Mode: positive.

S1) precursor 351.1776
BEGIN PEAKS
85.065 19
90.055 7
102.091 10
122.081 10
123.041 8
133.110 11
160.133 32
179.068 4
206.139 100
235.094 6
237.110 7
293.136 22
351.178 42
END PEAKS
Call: Tentative composition C17H28NaO6+. Much of the strong signal is not assigned to this ion. Observed at 7.4 min.

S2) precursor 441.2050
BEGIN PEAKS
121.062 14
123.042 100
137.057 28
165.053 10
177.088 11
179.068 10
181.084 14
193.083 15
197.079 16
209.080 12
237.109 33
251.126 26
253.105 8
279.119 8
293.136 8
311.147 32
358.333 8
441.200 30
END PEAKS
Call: Probably not a sample metabolite as such: magnesium adduct ion, MgC17H34N2O8Na+. Observed at 7.6 min.

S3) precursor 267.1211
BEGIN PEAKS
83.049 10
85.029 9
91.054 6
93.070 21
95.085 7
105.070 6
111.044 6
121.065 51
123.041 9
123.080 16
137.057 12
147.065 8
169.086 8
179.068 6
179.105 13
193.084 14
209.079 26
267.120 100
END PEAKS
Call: Tentative composition C12H20NaO5+. Observed at 7.5 min.
Assigned peaks: 267.120 C12H20NaO5+ precursor | 209.079 C9H14NaO4+ | 193.084 C9H14NaO3+ | 179.105 C9H16NaO2+ | 179.068 C8H12NaO3+ | 169.086 C9H13O3+ | 147.065 C6H11O4+ | 137.057 C6H10NaO2+ | 123.080 C8H11O+ | 123.041 C5H8NaO2+ | 121.065 C8H9O+ | 111.044 C6H7O2+ | 105.070 C8H9+ | 95.085 C7H11+ | 93.070 C7H9+ | 91.054 C7H7+ | 85.029 C4H5O2+ | 83.049 C5H7O+

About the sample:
Sample origin: Escherichia coli
MS platform: Q Exactive
Preparation in this study: Extracts of bacterial cultures analysed by LC-MS/MS on a Q Exactive for feature-based molecular networking.
Strain: Nissle
Dataset: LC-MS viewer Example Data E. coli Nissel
